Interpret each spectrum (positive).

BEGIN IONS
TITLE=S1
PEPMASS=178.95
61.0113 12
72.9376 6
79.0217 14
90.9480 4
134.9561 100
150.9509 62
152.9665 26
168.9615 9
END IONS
Reads as inorganic or metal-containing ion. Retention 0.9 min.

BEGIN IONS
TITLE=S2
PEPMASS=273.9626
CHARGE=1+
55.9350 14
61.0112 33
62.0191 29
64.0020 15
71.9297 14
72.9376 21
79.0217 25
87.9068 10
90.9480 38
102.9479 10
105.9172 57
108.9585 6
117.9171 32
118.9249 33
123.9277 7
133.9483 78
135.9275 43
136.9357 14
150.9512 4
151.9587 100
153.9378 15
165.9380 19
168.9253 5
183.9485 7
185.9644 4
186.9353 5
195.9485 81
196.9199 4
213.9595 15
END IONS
Reads as inorganic or metal-containing ion. Retention 0.9 min.

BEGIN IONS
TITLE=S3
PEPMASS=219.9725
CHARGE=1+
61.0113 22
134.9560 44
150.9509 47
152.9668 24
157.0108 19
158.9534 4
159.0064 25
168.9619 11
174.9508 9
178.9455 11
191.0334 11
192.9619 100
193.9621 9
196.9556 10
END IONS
Reads as inorganic or metal-containing ion. Retention 1.0 min.

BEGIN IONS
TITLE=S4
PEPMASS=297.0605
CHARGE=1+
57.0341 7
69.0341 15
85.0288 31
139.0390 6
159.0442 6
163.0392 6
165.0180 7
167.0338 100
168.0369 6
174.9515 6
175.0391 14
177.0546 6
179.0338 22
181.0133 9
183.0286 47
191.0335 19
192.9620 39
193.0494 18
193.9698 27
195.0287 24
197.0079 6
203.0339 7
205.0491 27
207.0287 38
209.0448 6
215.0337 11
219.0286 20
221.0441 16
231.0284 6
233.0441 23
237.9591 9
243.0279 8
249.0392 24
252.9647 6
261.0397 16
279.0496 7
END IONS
Low-mass fragments fit 165.0180 C8H5O4+, 139.0390 C7H7O3+, 85.0288 C4H5O2+. No formula scored well. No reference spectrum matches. Retention 0.9 min.

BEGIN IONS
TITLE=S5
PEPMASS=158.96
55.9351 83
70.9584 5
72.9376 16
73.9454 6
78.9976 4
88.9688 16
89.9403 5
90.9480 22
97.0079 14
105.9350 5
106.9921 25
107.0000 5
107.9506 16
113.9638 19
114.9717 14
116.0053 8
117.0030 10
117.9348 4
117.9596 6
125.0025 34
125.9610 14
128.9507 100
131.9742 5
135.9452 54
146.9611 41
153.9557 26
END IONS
Reads as inorganic or metal-containing ion. Retention 1.0 min.

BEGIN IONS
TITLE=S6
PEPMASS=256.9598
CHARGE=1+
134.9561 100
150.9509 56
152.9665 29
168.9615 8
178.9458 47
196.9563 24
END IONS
Reads as inorganic or metal-containing ion. Retention 0.9 min.

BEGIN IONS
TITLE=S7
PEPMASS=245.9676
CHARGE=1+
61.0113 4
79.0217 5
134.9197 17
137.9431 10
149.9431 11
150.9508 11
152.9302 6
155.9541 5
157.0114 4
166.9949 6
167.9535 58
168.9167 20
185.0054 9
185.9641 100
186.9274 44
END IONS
Reads as inorganic or metal-containing ion. Retention 0.9 min.

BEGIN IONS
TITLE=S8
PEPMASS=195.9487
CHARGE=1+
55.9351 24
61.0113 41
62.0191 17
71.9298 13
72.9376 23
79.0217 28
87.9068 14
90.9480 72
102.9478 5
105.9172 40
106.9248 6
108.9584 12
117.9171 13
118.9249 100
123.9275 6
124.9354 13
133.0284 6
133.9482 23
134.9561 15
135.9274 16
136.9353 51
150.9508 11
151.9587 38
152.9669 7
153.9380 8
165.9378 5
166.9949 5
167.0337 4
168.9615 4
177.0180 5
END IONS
Reads as inorganic or metal-containing ion. Retention 0.9 min.

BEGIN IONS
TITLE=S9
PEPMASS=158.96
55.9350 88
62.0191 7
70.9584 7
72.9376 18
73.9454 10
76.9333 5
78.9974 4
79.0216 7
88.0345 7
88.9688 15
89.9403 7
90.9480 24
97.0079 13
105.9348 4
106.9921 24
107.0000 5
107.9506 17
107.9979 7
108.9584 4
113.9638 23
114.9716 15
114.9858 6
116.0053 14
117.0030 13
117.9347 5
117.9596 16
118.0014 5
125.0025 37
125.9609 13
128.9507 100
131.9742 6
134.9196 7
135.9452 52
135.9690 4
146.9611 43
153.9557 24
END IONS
Reads as inorganic or metal-containing ion. Retention 0.9 min.

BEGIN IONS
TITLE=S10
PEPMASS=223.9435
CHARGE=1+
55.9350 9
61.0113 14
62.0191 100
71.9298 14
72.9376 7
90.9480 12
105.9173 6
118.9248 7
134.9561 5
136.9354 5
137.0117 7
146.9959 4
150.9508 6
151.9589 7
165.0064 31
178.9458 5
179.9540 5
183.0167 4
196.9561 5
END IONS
Reads as inorganic or metal-containing ion. Retention 0.9 min.

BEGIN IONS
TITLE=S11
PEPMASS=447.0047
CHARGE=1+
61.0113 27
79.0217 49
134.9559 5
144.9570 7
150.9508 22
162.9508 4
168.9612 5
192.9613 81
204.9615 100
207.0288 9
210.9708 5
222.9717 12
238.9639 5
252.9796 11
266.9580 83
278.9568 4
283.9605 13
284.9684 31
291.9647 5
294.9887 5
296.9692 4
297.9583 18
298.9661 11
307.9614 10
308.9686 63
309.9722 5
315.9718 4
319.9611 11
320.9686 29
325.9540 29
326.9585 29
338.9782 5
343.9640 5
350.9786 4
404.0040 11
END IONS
Reads as inorganic or metal-containing ion. Retention 0.9 min.

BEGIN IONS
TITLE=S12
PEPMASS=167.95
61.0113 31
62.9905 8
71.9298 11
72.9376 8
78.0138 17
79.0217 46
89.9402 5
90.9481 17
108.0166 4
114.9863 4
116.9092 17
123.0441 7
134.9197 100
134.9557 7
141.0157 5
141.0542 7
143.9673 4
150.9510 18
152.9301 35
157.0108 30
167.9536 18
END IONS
Reads as inorganic or metal-containing ion. Retention 1.0 min.

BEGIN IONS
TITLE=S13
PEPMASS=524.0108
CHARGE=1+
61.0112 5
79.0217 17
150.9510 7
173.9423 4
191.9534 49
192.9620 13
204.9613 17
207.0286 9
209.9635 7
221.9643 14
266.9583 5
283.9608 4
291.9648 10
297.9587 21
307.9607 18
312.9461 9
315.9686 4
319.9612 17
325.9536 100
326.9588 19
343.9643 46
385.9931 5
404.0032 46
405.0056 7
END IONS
Reads as inorganic or metal-containing ion. Retention 0.9 min.

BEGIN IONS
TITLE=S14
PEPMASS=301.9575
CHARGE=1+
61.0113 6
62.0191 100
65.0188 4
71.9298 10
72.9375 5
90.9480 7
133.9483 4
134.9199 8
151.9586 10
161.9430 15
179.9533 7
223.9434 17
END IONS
Reads as inorganic or metal-containing ion. Retention 0.9 min.

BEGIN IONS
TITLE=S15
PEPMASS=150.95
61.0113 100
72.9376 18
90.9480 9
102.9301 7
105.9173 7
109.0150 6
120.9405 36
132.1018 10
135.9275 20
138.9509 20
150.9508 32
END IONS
Reads as inorganic or metal-containing ion. Retention 0.9 min.

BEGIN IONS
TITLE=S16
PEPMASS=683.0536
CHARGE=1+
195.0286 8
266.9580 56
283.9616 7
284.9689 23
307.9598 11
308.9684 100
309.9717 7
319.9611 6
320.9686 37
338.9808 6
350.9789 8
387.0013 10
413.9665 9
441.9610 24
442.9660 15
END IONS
Reads as inorganic or metal-containing ion. Retention 0.9 min.

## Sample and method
Sample origin: Euphorbiaceae
MS platform: Q-Exactive Plus
Preparation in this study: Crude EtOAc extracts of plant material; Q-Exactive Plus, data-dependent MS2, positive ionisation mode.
Method: Q-Exactive Plus, ddMS2, positive mode
Setting: New Caledonia
Material: plant crude extract
Extract: ethyl acetate
Dataset: New Caledonian Euphorbiaceae part1
